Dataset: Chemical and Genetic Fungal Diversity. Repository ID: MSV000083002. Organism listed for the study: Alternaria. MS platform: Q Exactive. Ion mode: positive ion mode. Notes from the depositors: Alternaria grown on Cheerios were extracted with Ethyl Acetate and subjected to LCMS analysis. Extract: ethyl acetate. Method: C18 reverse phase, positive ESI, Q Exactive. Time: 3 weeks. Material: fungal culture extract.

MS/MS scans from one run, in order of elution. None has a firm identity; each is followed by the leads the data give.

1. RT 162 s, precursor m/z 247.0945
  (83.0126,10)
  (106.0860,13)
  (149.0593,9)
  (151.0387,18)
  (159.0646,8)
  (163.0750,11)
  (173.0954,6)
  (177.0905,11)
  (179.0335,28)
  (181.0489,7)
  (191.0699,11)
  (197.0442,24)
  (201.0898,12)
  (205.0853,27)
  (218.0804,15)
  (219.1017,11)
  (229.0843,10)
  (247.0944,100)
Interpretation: Mass differences fit H2O to 229.0843, C2H2O to 205.0853, CH2O2 to 201.0898, C2H2O3 to 173.0954. By mass alone: 106.0860 C4H12NO2+, 83.0126 C4H3O2+. No formula scored well. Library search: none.

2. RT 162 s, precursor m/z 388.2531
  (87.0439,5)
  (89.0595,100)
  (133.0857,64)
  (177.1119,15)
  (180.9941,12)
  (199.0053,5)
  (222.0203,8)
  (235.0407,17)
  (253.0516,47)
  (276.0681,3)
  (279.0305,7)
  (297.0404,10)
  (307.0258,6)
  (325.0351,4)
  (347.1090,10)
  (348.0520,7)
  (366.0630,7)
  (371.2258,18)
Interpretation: [M+NH4]+ of C16H34O9, probably Octaethylene glycol, OCCOCCOCCOCCOCCOCCOCCOCCO.
Peak assignments: m/z 87.0439 C4H7O2+; m/z 89.0595 C4H9O2+; m/z 133.0857 C6H13O3+; m/z 177.1119 C8H17O4+; m/z 371.2258 C16H35O9+ (loss of NH3)
Candidates for C16H34O9 [M+NH4]+, with the chance of each: 83% Octaethylene glycol, OCCOCCOCCOCCOCCOCCOCCOCCO; 17% something else

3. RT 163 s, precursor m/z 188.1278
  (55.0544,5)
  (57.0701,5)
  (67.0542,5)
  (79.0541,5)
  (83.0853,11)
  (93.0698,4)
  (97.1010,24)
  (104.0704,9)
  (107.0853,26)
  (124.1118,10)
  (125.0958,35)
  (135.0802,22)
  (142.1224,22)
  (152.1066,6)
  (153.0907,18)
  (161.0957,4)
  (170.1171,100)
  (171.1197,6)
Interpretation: Tentatively 9-amino-9-oxononanoic acid, NC(=O)CCCCCCCC(=O)O (C9H17NO3, [M+H]+). Class: Fatty Acyls.
Peak assignments: m/z 55.0544 C4H7+; m/z 57.0701 C4H9+; m/z 67.0542 C5H7+; m/z 79.0541 C6H7+; m/z 83.0853 C6H11+; m/z 93.0698 C7H9+ (loss of C2H9NO3); m/z 97.1010 C7H13+ (loss of C2H5NO3); m/z 104.0704 C4H10NO2+ (loss of C5H8O); m/z 107.0853 C8H11+ (loss of CH7NO3); m/z 124.1118 C8H14N+ (loss of CH2O2 + H2O); m/z 125.0958 C8H13O+ (loss of CH5NO2); m/z 135.0802 C9H11O+ (loss of 2 H2O + NH3); m/z 142.1224 C8H16NO+ (loss of CH2O2); m/z 152.1066 C9H14NO+ (loss of 2 H2O); m/z 153.0907 C9H13O2+ (loss of H2O + NH3); m/z 170.1171 C9H16NO2+ (loss of H2O)
Candidates for C9H17NO3 [M+H]+, with the chance of each: 51% 9-amino-9-oxononanoic acid, NC(=O)CCCCCCCC(=O)O; 7% 8-amino-7-oxononanoic acid, CC(N)C(=O)CCCCCC(=O)O; 5% 8-amino-2-methyl-8-oxooctanoic acid, CC(CCCCCC(N)=O)C(=O)O; 37% something else

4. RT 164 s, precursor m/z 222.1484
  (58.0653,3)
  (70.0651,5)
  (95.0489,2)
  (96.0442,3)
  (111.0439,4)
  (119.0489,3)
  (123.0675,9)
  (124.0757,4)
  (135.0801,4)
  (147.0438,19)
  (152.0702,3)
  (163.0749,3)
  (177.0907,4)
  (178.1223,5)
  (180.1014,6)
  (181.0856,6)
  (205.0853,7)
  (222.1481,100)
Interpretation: Ion formula C13H20NO2+; adduct and structure open. This scan alone may not settle the call.
Peak assignments: m/z 58.0653 C3H8N+; m/z 70.0651 C4H8N+; m/z 95.0489 C6H7O+; m/z 96.0442 C5H6NO+; m/z 111.0439 C6H7O2+; m/z 119.0489 C8H7O+; m/z 123.0675 C7H9NO+•; m/z 124.0757 C7H10NO+ (loss of C6H10O); m/z 135.0801 C9H11O+ (loss of C4H9NO); m/z 152.0702 C8H10NO2+ (loss of C5H10); m/z 163.0749 C10H11O2+ (loss of C3H9N); m/z 177.0907 C11H13O2+ (loss of C2H7N); m/z 178.1223 C11H16NO+ (loss of C2H4O); m/z 180.1014 C10H14NO2+ (loss of C3H6); m/z 222.1481 C13H20NO2+ (precursor)

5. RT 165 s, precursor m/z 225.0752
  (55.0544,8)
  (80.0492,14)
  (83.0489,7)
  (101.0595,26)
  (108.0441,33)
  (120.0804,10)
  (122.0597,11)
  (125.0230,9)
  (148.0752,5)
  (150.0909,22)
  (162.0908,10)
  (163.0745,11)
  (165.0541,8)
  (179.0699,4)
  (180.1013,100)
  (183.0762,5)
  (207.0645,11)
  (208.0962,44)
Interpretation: Ion formula C11H13O5+; adduct and structure open. This scan alone may not settle the call. Some main peaks are unassigned, so the spectrum may be mixed.

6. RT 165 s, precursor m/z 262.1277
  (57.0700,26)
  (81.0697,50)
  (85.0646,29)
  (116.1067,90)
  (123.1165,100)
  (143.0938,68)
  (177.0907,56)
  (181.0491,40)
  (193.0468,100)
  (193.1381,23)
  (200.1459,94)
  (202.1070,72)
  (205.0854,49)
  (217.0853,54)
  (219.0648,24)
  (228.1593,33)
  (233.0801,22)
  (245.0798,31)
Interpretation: Ion formula probably C11H20NO6+. This spectrum alone may not be enough to confirm it.

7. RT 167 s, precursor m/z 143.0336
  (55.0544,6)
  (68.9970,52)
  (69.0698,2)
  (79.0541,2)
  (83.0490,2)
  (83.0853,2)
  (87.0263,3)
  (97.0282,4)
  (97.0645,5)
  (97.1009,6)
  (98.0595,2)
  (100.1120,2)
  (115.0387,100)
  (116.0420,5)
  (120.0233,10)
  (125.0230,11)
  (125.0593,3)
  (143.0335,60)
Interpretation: Ion C6H7O4+, likely [M+H]+ of C6H6O4; structure open.
Peak assignments: m/z 55.0544 C4H7+ (loss of C2O4); m/z 68.9970 C3HO2+ (loss of C3H6O2); m/z 115.0387 C5H7O3+ (loss of CO); m/z 125.0230 C6H5O3+ (loss of H2O); m/z 143.0335 C6H7O4+ (precursor)

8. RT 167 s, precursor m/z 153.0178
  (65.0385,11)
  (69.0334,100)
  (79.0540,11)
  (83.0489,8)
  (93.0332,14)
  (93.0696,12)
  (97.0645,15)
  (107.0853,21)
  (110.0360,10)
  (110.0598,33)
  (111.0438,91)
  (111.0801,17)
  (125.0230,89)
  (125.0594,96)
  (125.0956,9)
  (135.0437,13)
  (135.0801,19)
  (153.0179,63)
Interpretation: Ion formula C7H5O4+; adduct and structure open.

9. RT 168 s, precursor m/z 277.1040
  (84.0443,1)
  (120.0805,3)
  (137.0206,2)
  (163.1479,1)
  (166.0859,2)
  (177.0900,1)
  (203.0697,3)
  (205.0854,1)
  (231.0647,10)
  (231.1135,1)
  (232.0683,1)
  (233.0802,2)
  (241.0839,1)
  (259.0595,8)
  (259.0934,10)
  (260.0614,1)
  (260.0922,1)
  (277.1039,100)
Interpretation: Reads as metal adduct ion.

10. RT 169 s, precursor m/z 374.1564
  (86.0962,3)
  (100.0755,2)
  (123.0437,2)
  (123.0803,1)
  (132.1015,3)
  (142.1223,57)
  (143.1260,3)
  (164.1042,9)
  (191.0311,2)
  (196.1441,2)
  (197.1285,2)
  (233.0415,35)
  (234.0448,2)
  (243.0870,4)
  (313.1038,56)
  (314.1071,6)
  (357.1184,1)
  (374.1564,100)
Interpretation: Ion formula probably C18H25NNaO6+.
Peak assignments: m/z 86.0962 C5H12N+; m/z 132.1015 C6H14NO2+; m/z 142.1223 C8H16NO+; m/z 164.1042 C8H15NNaO+; m/z 233.0415 C10H10NaO5+; m/z 313.1038 C16H18NaO5+ (loss of C2H7NO); m/z 374.1564 C18H25NNaO6+ (precursor)

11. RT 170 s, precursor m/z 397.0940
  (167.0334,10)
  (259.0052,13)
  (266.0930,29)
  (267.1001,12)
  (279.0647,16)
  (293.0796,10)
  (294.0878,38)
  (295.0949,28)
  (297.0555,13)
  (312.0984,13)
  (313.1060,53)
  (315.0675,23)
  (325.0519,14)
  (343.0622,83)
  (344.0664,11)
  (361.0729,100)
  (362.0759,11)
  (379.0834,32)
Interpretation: Reads as metal adduct ion.

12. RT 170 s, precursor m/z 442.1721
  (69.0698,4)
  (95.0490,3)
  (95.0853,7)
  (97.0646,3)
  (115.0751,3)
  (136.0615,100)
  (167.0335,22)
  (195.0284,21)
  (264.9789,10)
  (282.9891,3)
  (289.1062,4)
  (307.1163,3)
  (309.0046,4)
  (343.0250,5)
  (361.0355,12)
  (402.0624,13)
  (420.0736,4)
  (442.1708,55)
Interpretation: By mass alone: 136.0615 C5H6N5+, 95.0853 C7H11+. Possible markers: 136.0615 (protonated adenine). No formula scored well. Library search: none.

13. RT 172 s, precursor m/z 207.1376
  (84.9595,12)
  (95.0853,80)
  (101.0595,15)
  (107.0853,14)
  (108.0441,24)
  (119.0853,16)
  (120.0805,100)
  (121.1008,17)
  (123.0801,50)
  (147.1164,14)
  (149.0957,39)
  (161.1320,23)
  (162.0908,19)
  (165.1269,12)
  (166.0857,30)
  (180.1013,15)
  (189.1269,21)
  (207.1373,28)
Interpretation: Mass differences fit H2O to 189.1269, C2H2O to 165.1269, CH2O2 to 161.1320, C2H4O2 to 147.1164. By mass alone: 165.1269 C11H17O+, 161.1320 C12H17+, 149.0957 C10H13O+, 147.1164 C11H15+, 123.0801 C8H11O+, 121.1008 C9H13+, 119.0853 C9H11+, 107.0853 C8H11+, 101.0595 C5H9O2+, 95.0853 C7H11+. No formula scored well. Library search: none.

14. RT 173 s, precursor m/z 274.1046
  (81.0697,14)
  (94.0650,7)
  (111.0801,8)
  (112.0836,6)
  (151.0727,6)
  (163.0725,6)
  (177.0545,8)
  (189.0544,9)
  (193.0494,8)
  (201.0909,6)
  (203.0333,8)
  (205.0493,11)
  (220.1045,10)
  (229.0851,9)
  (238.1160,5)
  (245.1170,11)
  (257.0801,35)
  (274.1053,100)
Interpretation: Ion formula probably C13H17NNaO4+. This scan alone may not settle the call.

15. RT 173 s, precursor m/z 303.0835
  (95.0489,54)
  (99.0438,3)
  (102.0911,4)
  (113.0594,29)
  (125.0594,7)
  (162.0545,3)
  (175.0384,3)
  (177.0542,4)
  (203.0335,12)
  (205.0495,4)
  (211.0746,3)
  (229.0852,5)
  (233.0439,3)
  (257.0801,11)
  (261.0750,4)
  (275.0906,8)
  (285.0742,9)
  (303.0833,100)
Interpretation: Ion formula probably C14H16NaO6+. Another ion of the same compound would help confirm this.
Peak assignments: m/z 95.0489 C6H7O+; m/z 99.0438 C5H7O2+; m/z 113.0594 C6H9O2+; m/z 125.0594 C7H9O2+; m/z 175.0384 C10H7O3+; m/z 177.0542 C10H9O3+; m/z 203.0335 C11H7O4+; m/z 205.0495 C11H9O4+ (loss of C3H7NaO2); m/z 211.0746 C14H11O2+ (loss of H5NaO4); m/z 229.0852 C14H13O3+ (loss of H3NaO3); m/z 233.0439 C12H9O5+ (loss of C2H7NaO); m/z 261.0750 C14H13O5+ (loss of H3NaO); m/z 303.0833 C14H16NaO6+ (precursor)

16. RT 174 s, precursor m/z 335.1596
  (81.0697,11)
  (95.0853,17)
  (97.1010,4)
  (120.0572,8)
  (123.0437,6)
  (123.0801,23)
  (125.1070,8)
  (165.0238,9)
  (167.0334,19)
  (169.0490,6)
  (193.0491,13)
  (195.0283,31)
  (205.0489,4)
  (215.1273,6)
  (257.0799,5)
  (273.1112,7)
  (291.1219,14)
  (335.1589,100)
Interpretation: Ion formula probably C17H23N2O5+. This spectrum alone may not be enough to confirm it.
Peak assignments: m/z 81.0697 C6H9+; m/z 95.0853 C7H11+; m/z 97.1010 C7H13+; m/z 120.0572 C8H8O+•; m/z 123.0437 C7H7O2+; m/z 123.0801 C8H11O+; m/z 125.1070 C7H13N2+; m/z 167.0334 C8H7O4+; m/z 169.0490 C8H9O4+; m/z 193.0491 C10H9O4+; m/z 195.0283 C9H7O5+; m/z 205.0489 C11H9O4+; m/z 215.1273 C11H19O4+; m/z 257.0799 C15H13O4+ (loss of C2H10N2O); m/z 273.1112 C16H17O4+ (loss of CH6N2O); m/z 291.1219 C16H19O5+ (loss of CH4N2); m/z 335.1589 C17H23N2O5+ (precursor)
Candidates for C17H22N2O5 [M+H]+, with the chance of each: 20% COC(=O)C(Cc1ccccc1)NC(=O)N1CCCC1C(=O)OC; 80% something else

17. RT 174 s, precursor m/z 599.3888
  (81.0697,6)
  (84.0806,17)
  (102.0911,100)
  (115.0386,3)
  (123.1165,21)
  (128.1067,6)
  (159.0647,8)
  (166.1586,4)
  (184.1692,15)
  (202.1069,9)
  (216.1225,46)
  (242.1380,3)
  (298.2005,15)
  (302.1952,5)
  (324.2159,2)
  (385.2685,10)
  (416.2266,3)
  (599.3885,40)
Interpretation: Candidate ion formulas, none certain: C31H55N2O9+ 0.56. If C31H55N2O9+: main product ions: 385.2685 C20H37N2O5+, 302.1952 C15H28NO5+, 298.2005 C16H28NO4+, 216.1225 C10H18NO4+, 202.1069 C9H16NO4+, 184.1692 C11H22NO+, 166.1586 C11H20N+, 159.0647 C7H11O4+, 128.1067 C7H14NO+, 123.1165 C9H15+, 102.0911 C5H12NO+, 84.0806 C5H10N+, 81.0697 C6H9+. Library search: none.

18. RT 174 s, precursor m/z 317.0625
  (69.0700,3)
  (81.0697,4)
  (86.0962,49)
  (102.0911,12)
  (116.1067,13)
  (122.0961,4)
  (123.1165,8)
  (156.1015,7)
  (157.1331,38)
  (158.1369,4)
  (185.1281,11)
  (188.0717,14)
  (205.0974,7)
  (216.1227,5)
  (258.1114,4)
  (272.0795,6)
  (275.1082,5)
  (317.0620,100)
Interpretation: By mass alone: 156.1015 C8H14NO2+, 116.1067 C6H14NO+, 102.0911 C5H12NO+, 86.0962 C5H12N+, 81.0697 C6H9+, 69.0700 C5H9+. Possible markers: 86.0962 (leucine or isoleucine immonium). No formula scored well. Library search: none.

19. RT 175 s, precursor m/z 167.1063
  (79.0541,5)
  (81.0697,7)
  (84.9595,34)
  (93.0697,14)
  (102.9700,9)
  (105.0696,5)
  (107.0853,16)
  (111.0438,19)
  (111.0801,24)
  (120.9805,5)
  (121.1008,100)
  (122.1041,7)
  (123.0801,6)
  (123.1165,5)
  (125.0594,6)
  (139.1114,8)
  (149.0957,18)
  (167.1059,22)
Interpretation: Ion C10H15O2+, likely [M+H]+ of C10H14O2; structure open.
Peak assignments: m/z 79.0541 C6H7+ (loss of C4H8O2); m/z 81.0697 C6H9+ (loss of C4H6O2); m/z 93.0697 C7H9+ (loss of C3H6O2); m/z 105.0696 C8H9+ (loss of C2H6O2); m/z 107.0853 C8H11+ (loss of C2H4O2); m/z 111.0438 C6H7O2+ (loss of C4H8); m/z 111.0801 C7H11O+ (loss of C3H4O); m/z 121.1008 C9H13+ (loss of CH2O2); m/z 123.0801 C8H11O+ (loss of C2H4O); m/z 123.1165 C9H15+ (loss of CO2); m/z 125.0594 C7H9O2+ (loss of C3H6); m/z 139.1114 C9H15O+ (loss of CO); m/z 149.0957 C10H13O+ (loss of H2O); m/z 167.1059 C10H15O2+ (precursor)
Candidates for C10H14O2 [M+H]+, with the chance of each: 20% Perillic acid, C=C(C)C1CC=C(C(=O)O)CC1; 6% myrtenic acid, CC1(C)C2CC=C(C(=O)O)C1C2; 74% something else

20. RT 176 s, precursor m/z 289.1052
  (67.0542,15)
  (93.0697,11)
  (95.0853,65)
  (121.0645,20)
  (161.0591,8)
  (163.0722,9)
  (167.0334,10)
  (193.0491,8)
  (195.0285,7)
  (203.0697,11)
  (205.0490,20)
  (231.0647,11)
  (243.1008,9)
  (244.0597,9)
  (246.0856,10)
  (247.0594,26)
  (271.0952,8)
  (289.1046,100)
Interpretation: Ion formula probably C16H17O5+. This scan alone may not settle the call.
Peak assignments: m/z 67.0542 C5H7+; m/z 93.0697 C7H9+; m/z 95.0853 C7H11+; m/z 121.0645 C8H9O+; m/z 161.0591 C10H9O2+; m/z 167.0334 C8H7O4+; m/z 193.0491 C10H9O4+ (loss of C6H8O); m/z 195.0285 C9H7O5+ (loss of C7H10); m/z 203.0697 C12H11O3+ (loss of C4H6O2); m/z 205.0490 C11H9O4+ (loss of C5H8O); m/z 231.0647 C13H11O4+ (loss of C3H6O); m/z 243.1008 C15H15O3+ (loss of CH2O2); m/z 247.0594 C13H11O5+ (loss of C3H6); m/z 271.0952 C16H15O4+ (loss of H2O); m/z 289.1046 C16H17O5+ (precursor)
Candidates for C16H16O5 [M+H]+, with the chance of each: 17% Ascomfuran A, COc1cc(O)c2c(c1)COC2c1c(O)cc(C)cc1O; 83% something else

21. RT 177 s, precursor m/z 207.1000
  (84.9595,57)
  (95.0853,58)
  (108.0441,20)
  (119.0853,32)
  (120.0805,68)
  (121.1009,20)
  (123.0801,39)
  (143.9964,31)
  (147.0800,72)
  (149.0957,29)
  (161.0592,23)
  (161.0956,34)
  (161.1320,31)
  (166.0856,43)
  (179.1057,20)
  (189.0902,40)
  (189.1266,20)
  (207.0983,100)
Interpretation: Mass differences fit H2O to 189.0902, CH2O2 to 161.0956, C2H6O to 161.0592, C2H4O2 to 147.0800. By mass alone: 149.0957 C10H13O+, 123.0801 C8H11O+, 121.1009 C9H13+, 119.0853 C9H11+, 95.0853 C7H11+. No formula scored well. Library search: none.

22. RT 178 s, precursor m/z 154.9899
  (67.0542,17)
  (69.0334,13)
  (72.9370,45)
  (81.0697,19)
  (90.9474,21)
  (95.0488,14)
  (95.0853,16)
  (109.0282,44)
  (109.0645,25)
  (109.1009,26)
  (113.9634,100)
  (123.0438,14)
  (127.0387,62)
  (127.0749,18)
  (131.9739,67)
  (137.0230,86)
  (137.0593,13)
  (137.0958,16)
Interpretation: Probably not a sample metabolite as such: iron adduct ion, FeC4H7N2O+.

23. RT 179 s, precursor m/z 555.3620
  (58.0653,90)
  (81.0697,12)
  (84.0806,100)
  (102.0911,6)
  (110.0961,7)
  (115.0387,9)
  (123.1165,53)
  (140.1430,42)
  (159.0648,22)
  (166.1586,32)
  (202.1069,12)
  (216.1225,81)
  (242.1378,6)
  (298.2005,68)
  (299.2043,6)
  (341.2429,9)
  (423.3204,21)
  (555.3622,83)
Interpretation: Ion C29H51N2O8+, likely [M+H]+ of C29H50N2O8; structure open.
Peak assignments: m/z 58.0653 C3H8N+; m/z 81.0697 C6H9+; m/z 84.0806 C5H10N+; m/z 102.0911 C5H12NO+; m/z 110.0961 C7H12N+; m/z 115.0387 C5H7O3+; m/z 123.1165 C9H15+; m/z 140.1430 C9H18N+; m/z 159.0648 C7H11O4+; m/z 166.1586 C11H20N+; m/z 202.1069 C9H16NO4+; m/z 216.1225 C10H18NO4+; m/z 242.1378 C12H20NO4+; m/z 298.2005 C16H28NO4+; m/z 341.2429 C18H33N2O4+; m/z 423.3204 C24H43N2O4+; m/z 555.3622 C29H51N2O8+ (precursor)

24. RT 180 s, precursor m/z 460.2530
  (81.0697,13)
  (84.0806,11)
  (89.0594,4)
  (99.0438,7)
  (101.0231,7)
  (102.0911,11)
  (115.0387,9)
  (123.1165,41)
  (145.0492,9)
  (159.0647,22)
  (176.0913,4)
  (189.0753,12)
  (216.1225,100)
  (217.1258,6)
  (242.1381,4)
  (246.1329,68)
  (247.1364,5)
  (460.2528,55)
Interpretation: Ion formula probably C22H38NO9+.
Peak assignments: m/z 81.0697 C6H9+; m/z 84.0806 C5H10N+; m/z 99.0438 C5H7O2+; m/z 101.0231 C4H5O3+; m/z 102.0911 C5H12NO+; m/z 115.0387 C5H7O3+; m/z 123.1165 C9H15+; m/z 145.0492 C6H9O4+; m/z 159.0647 C7H11O4+; m/z 176.0913 C7H14NO4+; m/z 189.0753 C8H13O5+; m/z 216.1225 C10H18NO4+; m/z 246.1329 C11H20NO5+; m/z 460.2528 C22H38NO9+ (precursor)

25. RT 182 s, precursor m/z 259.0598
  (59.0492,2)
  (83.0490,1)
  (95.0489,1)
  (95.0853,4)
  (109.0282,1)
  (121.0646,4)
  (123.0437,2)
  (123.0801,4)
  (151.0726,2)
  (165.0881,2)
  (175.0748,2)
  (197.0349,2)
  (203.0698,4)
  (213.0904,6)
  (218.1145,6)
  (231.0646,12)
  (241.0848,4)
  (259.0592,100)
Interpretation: Ion formula C14H11O5+; adduct and structure open.
